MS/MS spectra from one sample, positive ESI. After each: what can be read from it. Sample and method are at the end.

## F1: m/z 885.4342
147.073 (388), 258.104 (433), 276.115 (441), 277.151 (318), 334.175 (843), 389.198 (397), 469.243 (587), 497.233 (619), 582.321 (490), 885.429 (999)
Ion formula probably C42H61N8O13+. This ion alone may not settle the call. Observed at 3.7 min.

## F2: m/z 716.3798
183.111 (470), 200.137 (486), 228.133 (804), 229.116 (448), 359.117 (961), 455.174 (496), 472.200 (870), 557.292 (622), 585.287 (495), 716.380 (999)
C31H54N7O12+; most likely C31H53N7O12 as [M+H]+. No structure assigned. Observed at 3.8 min.
Fragment ions: m/z 716.380 C31H54N7O12+ (precursor); m/z 472.200 C19H30N5O9+; m/z 455.174 C19H27N4O9+; m/z 228.133 C10H18N3O3+; m/z 200.137 C9H18N3O2+; m/z 183.111 C9H15N2O2+

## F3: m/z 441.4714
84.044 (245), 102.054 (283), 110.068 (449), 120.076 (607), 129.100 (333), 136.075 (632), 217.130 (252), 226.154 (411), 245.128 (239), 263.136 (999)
By mass alone: 102.054 C4H8NO2+, 84.044 C4H6NO+. Commonly read as 84.044 (glutamate or glutamine fragment), though other structures fit. Observed at 3.8 min.

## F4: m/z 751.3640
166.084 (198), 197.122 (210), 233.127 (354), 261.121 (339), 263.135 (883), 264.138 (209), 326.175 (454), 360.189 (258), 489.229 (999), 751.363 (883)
Tentatively CC(C)C(NC(=O)C1CCCN1C(=O)C(N)Cc1ccc(O)cc1)C(=O)NC(CCC(=O)O)C(=O)N1CCCC1C(=O)NC(Cc1ccccc1)C(=O)O or a related isomer (C38H50N6O10, [M+H]+). Observed at 3.8 min.
Fragment ions: m/z 751.363 C38H51N6O10+ (precursor); m/z 360.189 C19H26N3O4+; m/z 326.175 C13H28NO8+; m/z 263.135 C14H19N2O3+; m/z 261.121 C14H17N2O3+; m/z 233.127 C13H17N2O2+; m/z 197.122 C5H17N4O4+
Candidates for C38H50N6O10 [M+H]+, with the chance of each: 0.51 CC(C)C(NC(=O)C1CCCN1C(=O)C(N)Cc1ccc(O)cc1)C(=O)NC(CCC(=O)O)C(=O)N1CCCC1C(=O)NC(Cc1ccccc1)C(=O)O; 0.11 CC(C)C(NC(=O)C(N)Cc1ccc(O)cc1)C(=O)N1CCCC1C(=O)NC(CCC(=O)O)C(=O)N1CCCC1C(=O)NC(Cc1ccccc1)C(=O)O; 0.38 other

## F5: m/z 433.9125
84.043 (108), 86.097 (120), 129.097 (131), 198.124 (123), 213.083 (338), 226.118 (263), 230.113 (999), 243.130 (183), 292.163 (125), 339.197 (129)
Unknown. Observed at 3.8 min.

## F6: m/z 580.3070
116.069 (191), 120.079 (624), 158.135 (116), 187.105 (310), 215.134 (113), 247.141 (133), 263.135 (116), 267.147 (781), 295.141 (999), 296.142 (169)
[M+H]+ of C31H41N5O6; probably CC(NC(=O)C(NC(=O)C(Cc1ccccc1)NC(=O)C(N)Cc1ccccc1)C(C)C)C(=O)N1CCCC1C(=O)O or a near isomer. Observed at 3.9 min.
Fragment ions: m/z 295.141 C18H19N2O2+; m/z 267.147 C17H19N2O+; m/z 263.135 C14H19N2O3+; m/z 247.141 C14H19N2O2+; m/z 187.105 C8H15N2O3+; m/z 120.079 C8H10N+; m/z 116.069 C5H10NO2+
Candidates for C31H41N5O6 [M+H]+, with the chance of each: 0.74 CC(NC(=O)C(NC(=O)C(Cc1ccccc1)NC(=O)C(N)Cc1ccccc1)C(C)C)C(=O)N1CCCC1C(=O)O; 0.26 other

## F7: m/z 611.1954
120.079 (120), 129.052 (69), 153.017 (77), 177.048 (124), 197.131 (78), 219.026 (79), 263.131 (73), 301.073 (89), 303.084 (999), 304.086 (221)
By mass alone: 120.079 C8H10N+. Observed at 3.9 min.

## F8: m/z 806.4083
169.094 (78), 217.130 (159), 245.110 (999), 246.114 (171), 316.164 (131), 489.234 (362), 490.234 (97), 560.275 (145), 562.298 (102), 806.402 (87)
Tentatively CC(NC(=O)C(NC(=O)C(N)Cc1ccccc1)C(C)C)C(=O)N1CCCC1C(=O)NC(Cc1ccccc1)C(=O)N1CCCC1C(=O)NC(CCC(=O)O)C(=O)O or a related isomer (C41H55N7O10, [M+H]+). Likely class: Carboxylic acids and derivatives. Observed at 4.0 min.
Candidates for C41H55N7O10 [M+H]+, with the chance of each: 0.58 CC(NC(=O)C(NC(=O)C(N)Cc1ccccc1)C(C)C)C(=O)N1CCCC1C(=O)NC(Cc1ccccc1)C(=O)N1CCCC1C(=O)NC(CCC(=O)O)C(=O)O; 0.42 other

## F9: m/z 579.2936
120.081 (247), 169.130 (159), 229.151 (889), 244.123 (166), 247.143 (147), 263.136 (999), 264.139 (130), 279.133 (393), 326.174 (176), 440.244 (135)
By mass alone: 120.081 C8H10N+. Commonly read as 120.081 (phenylalanine immonium), though other structures fit. Observed at 4.0 min.

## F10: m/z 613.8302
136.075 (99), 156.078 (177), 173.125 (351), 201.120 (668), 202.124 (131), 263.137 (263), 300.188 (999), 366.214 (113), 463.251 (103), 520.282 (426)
By mass alone: 136.075 C8H10NO+. Observed at 4.1 min.

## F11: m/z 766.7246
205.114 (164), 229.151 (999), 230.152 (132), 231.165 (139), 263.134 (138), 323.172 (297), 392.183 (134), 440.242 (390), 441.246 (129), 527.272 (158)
Ion formula probably C48H96NO5+. Much of the strong signal is not assigned to this ion. Observed at 4.1 min.

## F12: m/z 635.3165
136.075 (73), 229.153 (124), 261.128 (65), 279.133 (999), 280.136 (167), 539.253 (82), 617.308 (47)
Unassigned. Observed at 4.2 min.

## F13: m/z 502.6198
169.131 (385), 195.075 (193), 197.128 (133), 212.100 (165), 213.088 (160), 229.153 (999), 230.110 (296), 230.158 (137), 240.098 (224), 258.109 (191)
Unknown. Observed at 4.2 min.

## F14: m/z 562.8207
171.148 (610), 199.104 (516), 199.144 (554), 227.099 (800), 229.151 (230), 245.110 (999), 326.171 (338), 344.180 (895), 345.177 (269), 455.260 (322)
No annotation. Observed at 4.2 min.

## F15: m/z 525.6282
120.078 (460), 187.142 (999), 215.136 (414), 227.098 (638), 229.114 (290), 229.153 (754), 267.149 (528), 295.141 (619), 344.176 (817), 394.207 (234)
Unassigned. Observed at 4.6 min.

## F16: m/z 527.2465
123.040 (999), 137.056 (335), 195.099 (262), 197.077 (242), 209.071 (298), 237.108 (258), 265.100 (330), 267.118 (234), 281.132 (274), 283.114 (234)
Formula candidates: C23H41N2NaO8P+, score 0.10. Observed at 8.2 min.

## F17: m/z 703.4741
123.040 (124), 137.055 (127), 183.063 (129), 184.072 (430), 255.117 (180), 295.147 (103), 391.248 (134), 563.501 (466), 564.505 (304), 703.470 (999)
Unassigned. Observed at 8.8 min.

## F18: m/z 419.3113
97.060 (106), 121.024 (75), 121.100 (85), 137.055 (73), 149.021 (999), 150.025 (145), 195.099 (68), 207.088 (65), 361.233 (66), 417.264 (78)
C26H43O4+; most likely C26H42O4 as [M+H]+. No structure assigned. Likely class: Benzene and substituted derivatives. A better scan would help confirm this. Observed at 10.0 min.
Fragment ions: m/z 361.233 C22H33O4+ (C4H10 lost); m/z 195.099 C11H15O3+; m/z 149.021 C8H5O3+; m/z 121.100 C9H13+
Candidates for C26H42O4 [M+H]+, with the chance of each: 0.30 Diisononyl phthalate, CC(C)CCCCCCOC(=O)c1ccccc1C(=O)OCCCCCCC(C)C; 0.03 Octyl decyl phthalate, CCCCCCCCCCOC(=O)c1ccccc1C(=O)OCCCCCCCC; 0.03 Dinonyl phthalate, CCCCCCCCCOC(=O)c1ccccc1C(=O)OCCCCCCCCC; 0.64 other

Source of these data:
Sample origin: Mus musculus
Instrument: maXis
Preparation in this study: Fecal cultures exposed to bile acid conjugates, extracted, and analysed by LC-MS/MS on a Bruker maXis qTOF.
Run details: treatment: Gly-conjugated bile acid; method: LC-MS maXis; material: fecal culture; dose: 5 uM
Title: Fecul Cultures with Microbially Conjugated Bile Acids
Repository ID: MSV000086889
